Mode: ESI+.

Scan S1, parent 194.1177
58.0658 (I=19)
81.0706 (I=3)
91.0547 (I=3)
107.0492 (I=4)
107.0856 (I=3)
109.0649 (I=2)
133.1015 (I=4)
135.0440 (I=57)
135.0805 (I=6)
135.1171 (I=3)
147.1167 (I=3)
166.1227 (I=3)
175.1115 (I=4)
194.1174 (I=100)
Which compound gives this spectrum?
Peaks explained: 135.0805 C9H11O+, 135.0440 C8H7O2+, 107.0492 C7H7O+, 58.0658 C3H8N+. [M]+ of C11H16NO2; best candidate, uncertain: (4-carboxyphenyl)methyl-trimethylazanium, C[N+](C)(C)Cc1ccc(C(=O)O)cc1. Retention 3.2 min.
Ranked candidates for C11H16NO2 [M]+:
  (4-carboxyphenyl)methyl-trimethylazanium, C[N+](C)(C)Cc1ccc(C(=O)O)cc1 (53%)
  (3-carboxyphenyl)methyl-trimethylazanium, C[N+](C)(C)Cc1cccc(C(=O)O)c1 (6%)
  other (41%)

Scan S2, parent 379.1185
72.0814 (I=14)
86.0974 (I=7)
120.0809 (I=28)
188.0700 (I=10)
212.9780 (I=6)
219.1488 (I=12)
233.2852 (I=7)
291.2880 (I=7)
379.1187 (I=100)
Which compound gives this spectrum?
By mass alone: 120.0809 C8H10N+, 72.0814 C4H10N+. Retention 3.2 min.

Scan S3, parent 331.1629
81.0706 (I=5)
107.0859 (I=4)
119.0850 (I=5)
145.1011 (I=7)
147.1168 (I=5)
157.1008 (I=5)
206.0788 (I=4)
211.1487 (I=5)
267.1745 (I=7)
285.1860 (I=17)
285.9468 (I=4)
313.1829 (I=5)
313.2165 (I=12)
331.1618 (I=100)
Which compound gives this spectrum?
By mass alone: 157.1008 C12H13+, 147.1168 C11H15+, 145.1011 C11H13+, 119.0850 C9H11+, 107.0859 C8H11+, 81.0706 C6H9+. Retention 3.3 min.

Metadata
Species: Rattus norvegicus
Instrument: Q Exactive
Run details: time: time point 4; extract: methanol-water methanol-water (1:1); method: C18 reverse phase, positive mode, Q Exactive; treatment: control diet; latitude and longitude as deposited: 42.06 N, 87.67 W; strain: Sprague Dawley; material: feces; sleep: sleep deprivation
Study: ONR Primary - Stool and Plasma
Keywords: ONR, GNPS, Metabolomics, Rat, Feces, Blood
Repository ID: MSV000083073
